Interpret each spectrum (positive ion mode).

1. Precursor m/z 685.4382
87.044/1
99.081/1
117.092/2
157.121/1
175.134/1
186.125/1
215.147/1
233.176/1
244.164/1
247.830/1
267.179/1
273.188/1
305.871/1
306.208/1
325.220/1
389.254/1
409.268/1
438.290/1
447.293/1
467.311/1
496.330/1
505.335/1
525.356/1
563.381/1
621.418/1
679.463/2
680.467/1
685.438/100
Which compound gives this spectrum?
Best ion formula, uncertain: C42H63NaO4P+. This ion alone may not settle the call. RT = 10.3 min

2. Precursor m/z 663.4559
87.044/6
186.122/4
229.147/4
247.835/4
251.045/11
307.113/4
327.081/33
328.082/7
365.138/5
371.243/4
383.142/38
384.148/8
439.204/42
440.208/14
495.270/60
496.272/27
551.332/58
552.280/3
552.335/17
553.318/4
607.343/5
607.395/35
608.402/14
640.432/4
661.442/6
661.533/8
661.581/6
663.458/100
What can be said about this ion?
Small ions: 87.044 C4H7O2+. Formula candidates: C33H69NaO9P+ (score 0.09, explains 66%). RT = 10.3 min

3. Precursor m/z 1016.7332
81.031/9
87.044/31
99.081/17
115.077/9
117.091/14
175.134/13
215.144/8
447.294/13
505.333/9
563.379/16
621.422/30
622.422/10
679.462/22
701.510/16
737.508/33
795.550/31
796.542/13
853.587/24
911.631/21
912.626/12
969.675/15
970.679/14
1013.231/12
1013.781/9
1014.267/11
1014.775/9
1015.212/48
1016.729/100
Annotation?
Small ions: 117.091 C6H13O2+, 87.044 C4H7O2+. RT = 10.3 min

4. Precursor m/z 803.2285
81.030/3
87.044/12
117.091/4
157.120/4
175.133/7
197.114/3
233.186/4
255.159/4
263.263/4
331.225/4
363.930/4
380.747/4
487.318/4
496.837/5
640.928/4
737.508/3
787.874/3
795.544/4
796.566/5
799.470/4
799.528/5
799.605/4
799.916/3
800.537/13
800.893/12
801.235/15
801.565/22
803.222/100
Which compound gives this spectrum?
Small ions: 117.091 C6H13O2+, 87.044 C4H7O2+. RT = 10.3 min

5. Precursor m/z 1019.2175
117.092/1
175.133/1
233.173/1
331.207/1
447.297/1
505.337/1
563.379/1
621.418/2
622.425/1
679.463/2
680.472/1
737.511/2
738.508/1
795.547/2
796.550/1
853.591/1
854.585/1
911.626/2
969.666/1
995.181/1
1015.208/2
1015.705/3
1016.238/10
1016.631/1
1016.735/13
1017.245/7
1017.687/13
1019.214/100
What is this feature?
Not annotated. RT = 10.3 min

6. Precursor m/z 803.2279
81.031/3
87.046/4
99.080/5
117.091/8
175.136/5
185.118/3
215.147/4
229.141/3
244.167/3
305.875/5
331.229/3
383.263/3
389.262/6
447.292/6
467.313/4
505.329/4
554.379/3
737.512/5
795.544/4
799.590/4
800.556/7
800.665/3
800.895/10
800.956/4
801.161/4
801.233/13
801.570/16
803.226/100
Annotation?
Small ions: 117.091 C6H13O2+, 99.080 C6H11O+. RT = 10.3 min

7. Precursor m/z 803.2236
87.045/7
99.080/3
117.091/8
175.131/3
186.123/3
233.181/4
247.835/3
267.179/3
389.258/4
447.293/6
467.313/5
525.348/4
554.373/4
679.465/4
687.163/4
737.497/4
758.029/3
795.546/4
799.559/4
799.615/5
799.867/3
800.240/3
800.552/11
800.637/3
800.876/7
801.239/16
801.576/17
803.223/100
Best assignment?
Small ions: 117.091 C6H13O2+, 99.080 C6H11O+. RT = 10.4 min

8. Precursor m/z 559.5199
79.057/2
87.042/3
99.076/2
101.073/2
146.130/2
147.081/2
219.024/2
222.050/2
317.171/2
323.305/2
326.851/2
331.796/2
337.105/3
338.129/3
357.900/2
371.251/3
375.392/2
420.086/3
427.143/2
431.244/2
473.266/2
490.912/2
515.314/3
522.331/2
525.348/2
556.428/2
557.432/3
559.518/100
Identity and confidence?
Composition C34H68N2NaO2+; not identified further. This ion alone may not settle the call. RT = 10.4 min

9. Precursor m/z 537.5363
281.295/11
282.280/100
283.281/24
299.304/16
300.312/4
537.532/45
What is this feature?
[M+H]+ of C34H68N2O2; a weak lead is N-[2-(hexadecanoylamino)ethyl]hexadecanamide, CCCCCCCCCCCCCCCC(=O)NCCNC(=O)CCCCCCCCCCCCCCC or something close to it. Class: Fatty Acyls. RT = 10.4 min.
Fragment ions: 281.295 C18H37N2+ | 282.280 C18H36NO+ | 537.532 C34H69N2O2+ precursor
Structure candidates for C34H68N2O2 [M+H]+, most likely first: N-[2-(hexadecanoylamino)ethyl]hexadecanamide, CCCCCCCCCCCCCCCC(=O)NCCNC(=O)CCCCCCCCCCCCCCC 0.66 | not listed 0.34

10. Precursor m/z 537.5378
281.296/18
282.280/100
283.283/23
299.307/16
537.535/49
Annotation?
Best ion formula, uncertain: C34H69N2O2+. This scan alone may not settle the call. RT = 10.4 min

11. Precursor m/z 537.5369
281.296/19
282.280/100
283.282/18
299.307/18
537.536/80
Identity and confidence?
Best ion formula, uncertain: C34H69N2O2+. This scan alone may not settle the call. RT = 10.5 min

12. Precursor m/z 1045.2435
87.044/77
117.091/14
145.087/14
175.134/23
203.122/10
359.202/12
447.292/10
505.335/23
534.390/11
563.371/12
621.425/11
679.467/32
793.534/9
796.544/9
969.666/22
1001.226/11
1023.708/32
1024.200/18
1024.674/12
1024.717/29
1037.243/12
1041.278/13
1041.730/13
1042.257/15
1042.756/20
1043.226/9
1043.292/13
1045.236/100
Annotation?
Small ions: 117.091 C6H13O2+, 87.044 C4H7O2+. RT = 10.5 min

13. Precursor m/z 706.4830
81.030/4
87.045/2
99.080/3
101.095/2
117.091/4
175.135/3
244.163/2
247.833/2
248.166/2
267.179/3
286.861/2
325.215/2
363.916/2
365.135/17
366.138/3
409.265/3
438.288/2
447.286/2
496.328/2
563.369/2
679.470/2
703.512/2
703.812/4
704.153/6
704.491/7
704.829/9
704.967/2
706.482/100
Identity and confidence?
Losses from the precursor: HCN to 679.470. Small ions: 117.091 C6H13O2+, 99.080 C6H11O+. RT = 10.5 min

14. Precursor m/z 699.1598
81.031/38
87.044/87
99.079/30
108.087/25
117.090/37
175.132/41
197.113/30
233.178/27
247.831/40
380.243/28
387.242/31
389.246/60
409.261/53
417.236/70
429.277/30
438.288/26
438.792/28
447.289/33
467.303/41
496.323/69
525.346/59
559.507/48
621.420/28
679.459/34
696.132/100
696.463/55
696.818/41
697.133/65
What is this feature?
Small ions: 87.044 C4H7O2+. RT = 10.5 min

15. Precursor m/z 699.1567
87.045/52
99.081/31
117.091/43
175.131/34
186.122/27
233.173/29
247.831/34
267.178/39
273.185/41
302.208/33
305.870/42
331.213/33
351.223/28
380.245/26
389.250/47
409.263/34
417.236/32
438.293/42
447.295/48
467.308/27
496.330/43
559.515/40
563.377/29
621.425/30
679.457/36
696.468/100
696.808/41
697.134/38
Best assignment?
Small ions: 117.091 C6H13O2+, 99.081 C6H11O+, 87.045 C4H7O2+. RT = 10.5 min

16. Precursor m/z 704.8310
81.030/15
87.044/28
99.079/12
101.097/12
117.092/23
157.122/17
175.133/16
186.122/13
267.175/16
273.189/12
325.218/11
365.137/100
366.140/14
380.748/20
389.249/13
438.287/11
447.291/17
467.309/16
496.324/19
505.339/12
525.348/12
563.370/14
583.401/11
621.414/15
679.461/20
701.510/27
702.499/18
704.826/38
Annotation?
Small ions: 157.122 C9H17O2+, 87.044 C4H7O2+. RT = 10.5 min

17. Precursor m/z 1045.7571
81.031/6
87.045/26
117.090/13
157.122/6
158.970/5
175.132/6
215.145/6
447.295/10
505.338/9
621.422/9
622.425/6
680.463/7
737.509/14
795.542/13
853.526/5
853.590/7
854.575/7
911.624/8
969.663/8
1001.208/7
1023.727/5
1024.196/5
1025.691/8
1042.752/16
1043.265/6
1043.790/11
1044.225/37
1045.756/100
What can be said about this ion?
Small ions: 157.122 C9H17O2+, 87.045 C4H7O2+. RT = 10.5 min

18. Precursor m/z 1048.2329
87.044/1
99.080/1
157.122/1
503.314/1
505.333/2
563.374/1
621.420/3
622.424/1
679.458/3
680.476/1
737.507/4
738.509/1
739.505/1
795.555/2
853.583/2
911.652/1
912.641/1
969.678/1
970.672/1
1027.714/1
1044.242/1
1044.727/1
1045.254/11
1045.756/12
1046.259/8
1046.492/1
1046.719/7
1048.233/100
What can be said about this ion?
Small ions: 99.080 C6H11O+, 87.044 C4H7O2+. RT = 10.6 min

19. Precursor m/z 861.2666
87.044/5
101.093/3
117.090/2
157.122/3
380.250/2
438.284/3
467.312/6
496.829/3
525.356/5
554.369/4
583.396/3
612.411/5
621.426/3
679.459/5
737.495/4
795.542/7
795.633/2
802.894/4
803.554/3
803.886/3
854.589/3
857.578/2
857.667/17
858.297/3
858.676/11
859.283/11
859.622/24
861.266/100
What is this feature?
Small ions: 157.122 C9H17O2+, 87.044 C4H7O2+. RT = 10.6 min

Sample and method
Organism: Homo sapiens
Acquired on: maXis
Study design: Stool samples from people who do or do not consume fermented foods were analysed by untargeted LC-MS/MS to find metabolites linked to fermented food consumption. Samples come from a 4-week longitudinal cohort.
Run details: material: feces
Data set: Danone fermentation study
